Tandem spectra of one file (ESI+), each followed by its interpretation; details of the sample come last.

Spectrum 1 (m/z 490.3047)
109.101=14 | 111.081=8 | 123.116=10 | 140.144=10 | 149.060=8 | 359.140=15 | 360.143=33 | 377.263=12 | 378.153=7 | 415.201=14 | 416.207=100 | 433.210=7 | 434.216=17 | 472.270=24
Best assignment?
Low-mass fragments fit 140.144 C9H18N+, 123.116 C9H15+, 109.101 C8H13+. Eluted at 1805 s.

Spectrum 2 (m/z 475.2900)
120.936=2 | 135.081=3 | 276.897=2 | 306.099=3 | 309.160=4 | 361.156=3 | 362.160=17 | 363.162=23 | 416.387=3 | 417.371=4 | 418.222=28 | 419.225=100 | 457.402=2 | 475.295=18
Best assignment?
Formula candidates: C24H43O9+ 0.26. Eluted at 1809 s.

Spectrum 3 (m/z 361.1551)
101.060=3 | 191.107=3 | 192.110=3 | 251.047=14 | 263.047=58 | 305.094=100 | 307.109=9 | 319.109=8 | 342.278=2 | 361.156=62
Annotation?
Formula candidates: C20H26O4P+ 0.50. Precursor loses C4H8 to 305.094. Eluted at 1810 s.

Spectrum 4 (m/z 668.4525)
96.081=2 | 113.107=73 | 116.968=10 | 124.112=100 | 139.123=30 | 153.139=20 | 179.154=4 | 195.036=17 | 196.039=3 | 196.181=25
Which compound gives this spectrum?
Low-mass fragments fit 153.139 C9H17N2+, 139.123 C8H15N2+, 124.112 C8H14N+, 113.107 C6H13N2+. Eluted at 1810 s.

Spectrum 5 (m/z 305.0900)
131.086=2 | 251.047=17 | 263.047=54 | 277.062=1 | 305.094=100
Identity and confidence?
Formula candidates: C18H13N2O3+ 0.10. Eluted at 1812 s.

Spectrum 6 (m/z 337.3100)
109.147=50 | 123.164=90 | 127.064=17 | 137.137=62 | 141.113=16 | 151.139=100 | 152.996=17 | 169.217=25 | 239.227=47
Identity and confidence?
Ion formula C22H41O2+; adduct and structure open. This scan alone may not settle the call. Some main peaks are unassigned, so the spectrum may be mixed. Eluted at 1815 s.

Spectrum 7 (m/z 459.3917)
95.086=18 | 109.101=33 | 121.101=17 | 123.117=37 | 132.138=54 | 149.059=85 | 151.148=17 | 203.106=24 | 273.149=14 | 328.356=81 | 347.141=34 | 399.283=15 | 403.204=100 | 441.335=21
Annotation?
Low-mass fragments fit 151.148 C11H19+, 132.138 C7H18NO+, 123.117 C9H15+, 121.101 C9H13+, 109.101 C8H13+, 95.086 C7H11+. Eluted at 1821 s.

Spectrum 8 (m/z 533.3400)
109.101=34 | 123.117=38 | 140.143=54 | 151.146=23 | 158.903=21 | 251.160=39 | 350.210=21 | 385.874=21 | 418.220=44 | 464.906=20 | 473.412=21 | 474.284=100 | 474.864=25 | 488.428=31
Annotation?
Low-mass fragments fit 140.143 C9H18N+, 123.117 C9H15+, 109.101 C8H13+. Eluted at 1822 s.

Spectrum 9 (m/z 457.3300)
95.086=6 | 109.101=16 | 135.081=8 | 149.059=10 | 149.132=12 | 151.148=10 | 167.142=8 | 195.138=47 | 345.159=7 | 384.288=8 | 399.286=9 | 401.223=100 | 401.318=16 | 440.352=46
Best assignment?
Tentative composition C29H45O4+. This scan alone may not settle the call. Eluted at 1827 s.

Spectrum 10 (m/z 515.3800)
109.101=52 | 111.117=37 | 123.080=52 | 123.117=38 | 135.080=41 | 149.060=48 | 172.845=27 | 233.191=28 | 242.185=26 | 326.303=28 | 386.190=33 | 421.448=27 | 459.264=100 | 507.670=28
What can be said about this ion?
Low-mass fragments fit 123.117 C9H15+, 111.117 C8H15+, 109.101 C8H13+. Eluted at 1828 s.

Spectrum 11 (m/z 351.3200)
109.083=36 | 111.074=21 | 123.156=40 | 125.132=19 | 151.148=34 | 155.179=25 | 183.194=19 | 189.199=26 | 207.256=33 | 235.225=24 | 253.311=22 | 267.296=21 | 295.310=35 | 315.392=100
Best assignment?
Low-mass fragments fit 151.148 C11H19+, 125.132 C9H17+. Eluted at 1832 s.

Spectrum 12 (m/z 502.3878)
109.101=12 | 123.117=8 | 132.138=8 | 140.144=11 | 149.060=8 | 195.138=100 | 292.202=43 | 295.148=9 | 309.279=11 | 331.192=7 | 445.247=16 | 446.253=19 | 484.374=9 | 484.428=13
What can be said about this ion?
Formula candidates: C31H52NO4+ 0.86. Assuming C31H52NO4+: fragments: 331.192 C20H27O4+, 309.279 C20H37O2+, 195.138 C12H19O2+, 149.060 C9H9O2+, 140.144 C9H18N+, 132.138 C7H18NO+, 123.117 C9H15+, 109.101 C8H13+. Eluted at 1837 s.

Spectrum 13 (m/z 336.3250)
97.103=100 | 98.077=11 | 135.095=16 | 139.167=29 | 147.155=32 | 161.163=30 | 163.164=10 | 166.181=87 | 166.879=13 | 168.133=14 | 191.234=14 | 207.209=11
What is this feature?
Ion formula C22H42NO+; adduct and structure open. This scan alone may not settle the call. Some main peaks are unassigned, so the spectrum may be mixed. Eluted at 1839 s.

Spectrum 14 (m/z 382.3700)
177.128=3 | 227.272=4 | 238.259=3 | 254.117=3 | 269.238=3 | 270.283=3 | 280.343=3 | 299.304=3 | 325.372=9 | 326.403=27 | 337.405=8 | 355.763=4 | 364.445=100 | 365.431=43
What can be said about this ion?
Ion formula C24H48NO2+; adduct and structure open. This scan alone may not settle the call. Some main peaks are unassigned, so the spectrum may be mixed. Eluted at 1839 s.

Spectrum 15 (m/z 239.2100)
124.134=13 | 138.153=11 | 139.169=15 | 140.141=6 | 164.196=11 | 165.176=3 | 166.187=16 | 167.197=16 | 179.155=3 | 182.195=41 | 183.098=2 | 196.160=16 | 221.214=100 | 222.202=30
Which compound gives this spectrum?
Ion formula C14H27N2O+; adduct and structure open. This scan alone may not settle the call. Some main peaks are unassigned, so the spectrum may be mixed. Eluted at 1845 s.

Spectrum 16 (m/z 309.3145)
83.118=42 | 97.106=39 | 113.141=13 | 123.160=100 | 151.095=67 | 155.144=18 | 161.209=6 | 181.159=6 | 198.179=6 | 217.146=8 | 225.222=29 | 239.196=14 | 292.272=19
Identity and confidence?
Ion formula C21H41O+; adduct and structure open. This scan alone may not settle the call. Some main peaks are unassigned, so the spectrum may be mixed. Eluted at 1846 s.

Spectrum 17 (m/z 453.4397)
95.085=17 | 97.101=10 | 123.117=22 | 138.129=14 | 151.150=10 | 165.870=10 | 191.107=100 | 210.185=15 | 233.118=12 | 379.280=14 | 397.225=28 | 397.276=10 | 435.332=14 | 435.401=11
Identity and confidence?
Low-mass fragments fit 123.117 C9H15+, 97.101 C7H13+, 95.085 C7H11+. Eluted at 1851 s.

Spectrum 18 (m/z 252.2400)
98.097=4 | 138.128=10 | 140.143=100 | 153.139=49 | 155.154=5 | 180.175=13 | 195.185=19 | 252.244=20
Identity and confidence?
C15H30N3+; most likely C15H29N3 as [M+H]+. No structure assigned. Eluted at 1853 s.
Peaks: 138.128 C9H16N+; 140.143 C9H18N+; 153.139 C9H17N2+ loss of C6H13N; 155.154 C9H19N2+ loss of C6H11N; 180.175 C12H22N+ loss of C3H8N2; 195.185 C12H23N2+ loss of C3H7N; 252.244 C15H30N3+ precursor

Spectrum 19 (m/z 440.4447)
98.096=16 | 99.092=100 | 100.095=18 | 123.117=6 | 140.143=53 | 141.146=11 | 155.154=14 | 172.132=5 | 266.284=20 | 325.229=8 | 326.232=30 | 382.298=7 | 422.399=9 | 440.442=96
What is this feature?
Low-mass fragments fit 155.154 C9H19N2+, 140.143 C9H18N+, 123.117 C9H15+, 99.092 C5H11N2+, 98.096 C6H12N+. Eluted at 1853 s.

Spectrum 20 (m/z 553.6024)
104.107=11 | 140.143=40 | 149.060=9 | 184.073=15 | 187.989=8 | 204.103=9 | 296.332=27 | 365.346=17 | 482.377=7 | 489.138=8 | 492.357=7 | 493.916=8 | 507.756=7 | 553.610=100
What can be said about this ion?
Low-mass fragments fit 140.143 C9H18N+, 104.107 C5H14NO+. Eluted at 1856 s.

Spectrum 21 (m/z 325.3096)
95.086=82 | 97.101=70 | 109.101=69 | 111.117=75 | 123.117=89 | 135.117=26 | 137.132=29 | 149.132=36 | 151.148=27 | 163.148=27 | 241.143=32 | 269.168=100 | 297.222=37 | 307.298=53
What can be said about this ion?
C21H41O2+; most likely C21H40O2 as [M+H]+. No structure assigned. Eluted at 1857 s.
Peaks: 95.086 C7H11+; 97.101 C7H13+; 109.101 C8H13+; 111.117 C8H15+; 123.117 C9H15+; 135.117 C10H15+; 137.132 C10H17+; 149.132 C11H17+; 151.148 C11H19+; 163.148 C12H19+; 307.298 C21H39O+ loss of H2O

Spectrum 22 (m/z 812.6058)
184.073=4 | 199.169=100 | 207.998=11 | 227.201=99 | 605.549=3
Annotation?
[M+NH4]+ of C42H82O13; probably CCCCCCCCCCCC(=O)OCCOCCOCCOCCOCCOCCOCCOCCOCCOCCOC(=O)CCCCCCCCC or a near isomer. Eluted at 1858 s.
Peaks: 199.169 C12H23O2+; 227.201 C14H27O2+

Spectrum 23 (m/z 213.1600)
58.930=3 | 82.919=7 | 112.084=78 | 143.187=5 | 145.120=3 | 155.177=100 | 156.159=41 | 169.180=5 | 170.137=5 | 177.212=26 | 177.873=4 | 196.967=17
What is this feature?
Ion formula C11H21N2O2+; adduct and structure open. This scan alone may not settle the call. Some main peaks are unassigned, so the spectrum may be mixed. Eluted at 1864 s.

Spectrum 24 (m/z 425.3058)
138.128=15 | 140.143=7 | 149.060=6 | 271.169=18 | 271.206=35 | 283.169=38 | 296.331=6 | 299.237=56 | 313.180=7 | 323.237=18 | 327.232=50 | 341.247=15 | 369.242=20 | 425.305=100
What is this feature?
Low-mass fragments fit 140.143 C9H18N+, 138.128 C9H16N+. Eluted at 1865 s.

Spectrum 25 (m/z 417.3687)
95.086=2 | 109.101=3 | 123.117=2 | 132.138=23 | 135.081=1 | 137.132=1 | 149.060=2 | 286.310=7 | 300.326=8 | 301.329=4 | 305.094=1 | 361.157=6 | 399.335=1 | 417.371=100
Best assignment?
Ion formula C26H50NaO2+; adduct and structure open. Another ion of the same compound would help confirm this. Eluted at 1865 s.

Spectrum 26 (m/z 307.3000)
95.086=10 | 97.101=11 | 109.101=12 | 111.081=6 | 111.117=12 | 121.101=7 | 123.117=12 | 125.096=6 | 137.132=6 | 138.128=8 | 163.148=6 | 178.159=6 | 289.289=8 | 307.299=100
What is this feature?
Ion formula C21H39O+; adduct and structure open. Eluted at 1870 s.
Peaks: 95.086 C7H11+; 97.101 C7H13+; 109.101 C8H13+; 111.081 C7H11O+; 111.117 C8H15+; 121.101 C9H13+; 123.117 C9H15+; 125.096 C8H13O+; 137.132 C10H17+; 163.148 C12H19+; 289.289 C21H37+ loss of H2O; 307.299 C21H39O+ precursor

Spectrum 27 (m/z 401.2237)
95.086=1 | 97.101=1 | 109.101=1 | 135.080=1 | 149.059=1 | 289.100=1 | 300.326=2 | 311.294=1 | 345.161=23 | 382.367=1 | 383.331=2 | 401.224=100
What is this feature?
Formula candidates: C24H34O3P+ 0.12. Precursor loses C4H8 to 345.161. Eluted at 1873 s.

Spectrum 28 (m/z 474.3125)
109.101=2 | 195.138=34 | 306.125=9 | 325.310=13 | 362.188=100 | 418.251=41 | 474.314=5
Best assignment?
Formula candidates: C28H45NO3P+ 0.12. Precursor loses C4H8 to 418.251. Eluted at 1879 s.

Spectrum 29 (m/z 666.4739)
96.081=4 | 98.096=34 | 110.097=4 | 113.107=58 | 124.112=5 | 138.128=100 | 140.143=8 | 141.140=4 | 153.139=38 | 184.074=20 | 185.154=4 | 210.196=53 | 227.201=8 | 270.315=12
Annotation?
Low-mass fragments fit 153.139 C9H17N2+, 140.143 C9H18N+, 138.128 C9H16N+, 113.107 C6H13N2+, 98.096 C6H12N+. Eluted at 1880 s.

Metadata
Species: Homo sapiens
Mass spectrometer: LTQ Orbitrap Velos
Preparation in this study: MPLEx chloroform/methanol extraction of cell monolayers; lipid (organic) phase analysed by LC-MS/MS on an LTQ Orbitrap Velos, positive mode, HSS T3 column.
Treatment: icMERS-CoV infection
Method: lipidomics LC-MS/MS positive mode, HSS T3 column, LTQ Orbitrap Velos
Time: 12 h
Material: primary human airway epithelial cells
Project: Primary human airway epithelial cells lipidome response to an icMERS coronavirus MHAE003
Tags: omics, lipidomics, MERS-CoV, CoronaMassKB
